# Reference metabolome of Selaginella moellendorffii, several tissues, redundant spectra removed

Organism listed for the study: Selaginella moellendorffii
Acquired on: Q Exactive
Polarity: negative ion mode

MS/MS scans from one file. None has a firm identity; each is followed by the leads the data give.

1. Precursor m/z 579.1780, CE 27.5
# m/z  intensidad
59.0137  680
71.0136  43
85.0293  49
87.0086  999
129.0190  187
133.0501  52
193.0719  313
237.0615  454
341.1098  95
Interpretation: Tentative composition C20H35O19-. (p = 0.58).
Annotated peaks: 341.1098 C12H21O11-; 237.0615 C8H13O8-; 193.0719 C7H13O6-; 133.0501 C5H9O4-; 129.0190 C5H5O4-; 87.0086 C3H3O3-; 85.0293 C4H5O2-; 71.0136 C3H3O2-; 59.0137 C2H3O2-

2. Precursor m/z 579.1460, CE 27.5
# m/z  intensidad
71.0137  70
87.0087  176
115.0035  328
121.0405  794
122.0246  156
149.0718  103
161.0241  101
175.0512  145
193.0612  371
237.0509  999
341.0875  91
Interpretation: Low-mass fragments fit 121.0405 C6H5N2O-, 115.0035 C4H3O4-, 87.0087 C3H3O3-, 71.0137 C3H3O2-.

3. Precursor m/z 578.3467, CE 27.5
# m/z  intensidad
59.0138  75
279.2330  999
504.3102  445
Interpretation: Likely the lipid LPC 18:2 (C26H50NO7P, [M+CH3COO]-). (p = 0.74).
Annotated peaks: 504.3102 C25H47NO7P- loss of C3H6O2; 279.2330 C18H31O2-; 59.0138 C2H3O2-

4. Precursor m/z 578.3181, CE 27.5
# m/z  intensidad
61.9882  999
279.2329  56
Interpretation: Candidate ion formulas, none certain: C27H48NO12-, score 0.81.

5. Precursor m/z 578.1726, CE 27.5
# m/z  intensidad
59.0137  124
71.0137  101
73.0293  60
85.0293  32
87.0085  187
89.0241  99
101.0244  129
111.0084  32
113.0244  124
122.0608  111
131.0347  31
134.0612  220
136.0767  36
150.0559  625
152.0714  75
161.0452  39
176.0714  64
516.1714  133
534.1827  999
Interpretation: Tentative composition C23H32NO16-. (p = 0.58).
Annotated peaks: 534.1827 C22H32NO14- loss of CO2; 516.1714 C22H30NO13- loss of CH2O3; 176.0714 C10H10NO2-; 152.0714 C8H10NO2-; 150.0559 C8H8NO2-; 134.0612 C8H8NO-; 122.0608 C7H8NO-; 113.0244 C5H5O3-; 101.0244 C4H5O3-; 89.0241 C3H5O3-; 87.0085 C3H3O3-; 73.0293 C3H5O2-; 71.0137 C3H3O2-; 59.0137 C2H3O2-

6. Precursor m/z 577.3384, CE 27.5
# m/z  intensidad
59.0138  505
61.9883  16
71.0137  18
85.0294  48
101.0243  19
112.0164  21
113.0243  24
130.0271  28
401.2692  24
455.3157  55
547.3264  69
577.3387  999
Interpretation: Ion C32H49O9-, likely [M-H]- of C32H50O9; structure open. (p = 0.74).
Annotated peaks: 577.3387 C32H49O9- precursor; 401.2692 C25H37O4-; 113.0243 C5H5O3-; 85.0294 C4H5O2-; 59.0138 C2H3O2-

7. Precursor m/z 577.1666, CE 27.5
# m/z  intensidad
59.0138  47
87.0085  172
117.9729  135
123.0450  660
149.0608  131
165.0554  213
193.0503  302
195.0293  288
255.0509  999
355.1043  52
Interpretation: Low-mass fragments fit 123.0450 C7H7O2-, 87.0085 C3H3O3-.

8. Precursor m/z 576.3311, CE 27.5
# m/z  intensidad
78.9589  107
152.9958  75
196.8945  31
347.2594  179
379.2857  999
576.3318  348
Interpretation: Ion C28H51NO9P-, likely [M-H]- of C28H52NO9P; structure open. Class: Glycerophospholipids. (p = 0.89).
Annotated peaks: 576.3318 C28H51NO9P- precursor; 379.2857 C23H39O4-; 347.2594 C22H35O3-; 152.9958 C3H6O5P-; 78.9589 O3P-

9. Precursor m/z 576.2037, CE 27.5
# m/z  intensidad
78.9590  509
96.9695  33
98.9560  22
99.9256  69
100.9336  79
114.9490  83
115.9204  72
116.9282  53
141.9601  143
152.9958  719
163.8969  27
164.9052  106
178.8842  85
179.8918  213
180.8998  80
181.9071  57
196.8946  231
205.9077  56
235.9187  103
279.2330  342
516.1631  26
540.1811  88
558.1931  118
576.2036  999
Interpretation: Precursor loses H2O to 558.1931. Candidate ion formulas, none certain: C25H39NO10PS-, score 0.17.

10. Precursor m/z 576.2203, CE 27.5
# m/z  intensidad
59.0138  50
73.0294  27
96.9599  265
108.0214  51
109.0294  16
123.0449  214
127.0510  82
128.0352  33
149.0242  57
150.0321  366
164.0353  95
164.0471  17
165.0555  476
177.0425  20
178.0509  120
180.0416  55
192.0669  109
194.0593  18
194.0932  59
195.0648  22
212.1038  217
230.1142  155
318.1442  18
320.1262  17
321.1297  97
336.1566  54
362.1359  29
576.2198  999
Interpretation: Low-mass fragments fit 128.0352 C5H6NO3-, 127.0510 C5H7N2O2-, 123.0449 C7H7O2-, 73.0294 C3H5O2-, 59.0138 C2H3O2-.

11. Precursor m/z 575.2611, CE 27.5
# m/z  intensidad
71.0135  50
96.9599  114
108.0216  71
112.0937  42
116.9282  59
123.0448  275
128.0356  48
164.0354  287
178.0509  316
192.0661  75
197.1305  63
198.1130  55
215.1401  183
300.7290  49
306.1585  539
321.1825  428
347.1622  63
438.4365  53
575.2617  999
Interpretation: Low-mass fragments fit 128.0356 C5H6NO3-, 71.0135 C3H3O2-.

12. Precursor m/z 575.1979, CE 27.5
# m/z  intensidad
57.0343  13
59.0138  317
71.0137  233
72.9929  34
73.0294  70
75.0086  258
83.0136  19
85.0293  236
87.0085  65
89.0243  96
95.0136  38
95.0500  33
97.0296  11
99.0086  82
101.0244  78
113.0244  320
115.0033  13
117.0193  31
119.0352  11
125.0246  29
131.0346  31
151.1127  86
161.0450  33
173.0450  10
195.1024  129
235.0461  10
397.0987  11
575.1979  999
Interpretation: Ion C25H35O15-, likely [M-H]- of C25H36O15; structure open. (p = 0.86).
Annotated peaks: 575.1979 C25H35O15- precursor; 195.1024 C11H15O3-; 161.0450 C6H9O5-; 151.1127 C10H15O-; 131.0346 C5H7O4-; 125.0246 C6H5O3-; 117.0193 C4H5O4-; 115.0033 C4H3O4-; 113.0244 C5H5O3-; 101.0244 C4H5O3-; 99.0086 C4H3O3-; 95.0500 C6H7O-; 95.0136 C5H3O2-; 89.0243 C3H5O3-; 87.0085 C3H3O3-; 85.0293 C4H5O2-; 83.0136 C4H3O2-; 75.0086 C2H3O3-; 73.0294 C3H5O2-; 72.9929 C2HO3-; 71.0137 C3H3O2-; 59.0138 C2H3O2-; 57.0343 C3H5O-

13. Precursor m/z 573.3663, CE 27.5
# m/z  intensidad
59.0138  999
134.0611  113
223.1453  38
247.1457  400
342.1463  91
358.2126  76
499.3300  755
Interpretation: Low-mass fragments fit 59.0138 C2H3O2-. Candidate ion formulas, none certain: C31H49N4O6-, score 0.28.

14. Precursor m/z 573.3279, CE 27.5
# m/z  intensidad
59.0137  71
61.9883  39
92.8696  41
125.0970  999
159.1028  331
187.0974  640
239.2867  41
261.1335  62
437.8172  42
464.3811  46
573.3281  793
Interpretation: Low-mass fragments fit 159.1028 C8H15O3-, 125.0970 C8H13O-, 59.0137 C2H3O2-.

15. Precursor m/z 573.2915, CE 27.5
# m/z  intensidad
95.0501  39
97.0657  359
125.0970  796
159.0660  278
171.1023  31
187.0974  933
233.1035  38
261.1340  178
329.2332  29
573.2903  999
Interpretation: Tentative composition C28H45O12-.
Annotated peaks: 573.2903 C28H45O12- precursor; 261.1340 C12H21O6-; 233.1035 C10H17O6-; 187.0974 C9H15O4-; 159.0660 C7H11O4-; 125.0970 C8H13O-; 97.0657 C6H9O-; 95.0501 C6H7O-

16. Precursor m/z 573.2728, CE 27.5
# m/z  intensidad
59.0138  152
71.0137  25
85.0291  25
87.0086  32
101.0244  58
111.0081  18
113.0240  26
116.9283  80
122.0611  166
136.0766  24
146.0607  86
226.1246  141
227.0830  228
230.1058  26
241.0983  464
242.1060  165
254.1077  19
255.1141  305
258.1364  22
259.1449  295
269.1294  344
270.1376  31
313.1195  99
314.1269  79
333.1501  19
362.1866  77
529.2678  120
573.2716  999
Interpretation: Low-mass fragments fit 136.0766 C8H10NO-, 122.0611 C7H8NO-, 101.0244 C4H5O3-, 87.0086 C3H3O3-, 85.0291 C4H5O2-, 71.0137 C3H3O2-, 59.0138 C2H3O2-.

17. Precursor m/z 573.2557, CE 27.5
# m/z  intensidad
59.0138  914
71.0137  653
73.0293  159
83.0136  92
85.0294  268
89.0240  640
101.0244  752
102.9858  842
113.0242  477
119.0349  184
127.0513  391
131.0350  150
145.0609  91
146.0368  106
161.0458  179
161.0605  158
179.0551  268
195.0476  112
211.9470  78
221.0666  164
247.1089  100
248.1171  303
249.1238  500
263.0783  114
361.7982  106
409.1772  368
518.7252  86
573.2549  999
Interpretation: Ion C27H41O13-, likely [M-H]- of C27H42O13; structure open. (p = 0.79).
Annotated peaks: 573.2549 C27H41O13- precursor; 263.0783 C10H15O8-; 221.0666 C8H13O7-; 161.0605 C10H9O2-; 161.0458 C6H9O5-; 146.0368 C9H6O2-•; 131.0350 C5H7O4-; 119.0349 C4H7O4-; 113.0242 C5H5O3-; 101.0244 C4H5O3-; 89.0240 C3H5O3-; 85.0294 C4H5O2-; 83.0136 C4H3O2-; 73.0293 C3H5O2-; 71.0137 C3H3O2-; 59.0138 C2H3O2-

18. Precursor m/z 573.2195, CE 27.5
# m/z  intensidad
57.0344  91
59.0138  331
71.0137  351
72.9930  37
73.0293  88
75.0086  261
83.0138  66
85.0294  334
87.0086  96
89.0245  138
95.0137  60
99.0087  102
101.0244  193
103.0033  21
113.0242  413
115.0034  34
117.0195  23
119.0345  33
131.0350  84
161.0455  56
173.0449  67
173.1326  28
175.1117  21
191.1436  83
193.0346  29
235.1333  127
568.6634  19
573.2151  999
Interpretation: Low-mass fragments fit 117.0195 C4H5O4-, 115.0034 C4H3O4-, 113.0242 C5H5O3-, 103.0033 C3H3O4-, 101.0244 C4H5O3-, 99.0087 C4H3O3-, 95.0137 C5H3O2-, 89.0245 C3H5O3-, 87.0086 C3H3O3-, 85.0294 C4H5O2-, 83.0138 C4H3O2-, 75.0086 C2H3O3-, 73.0293 C3H5O2-, 72.9930 C2HO3-, 71.0137 C3H3O2-, 59.0138 C2H3O2-, 57.0344 C3H5O-. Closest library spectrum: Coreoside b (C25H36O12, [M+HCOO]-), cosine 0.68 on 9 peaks; too weak to name it.

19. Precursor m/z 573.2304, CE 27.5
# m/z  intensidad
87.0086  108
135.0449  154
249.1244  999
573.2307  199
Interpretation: Tentative composition C25H37N2O13-. (p = 0.64).
Annotated peaks: 573.2307 C25H37N2O13- precursor; 249.1244 C13H17N2O3-; 135.0449 C8H7O2-; 87.0086 C3H3O3-
Ranked candidates for C25H38N2O13 [M-H]-: NCCCCNC(=O)C=Cc1ccc(O)c(OC2OC(COC3OC(CO)C(O)C(O)C3O)C(O)C(O)C2O)c1 (in silico) 14%; none of these 86%
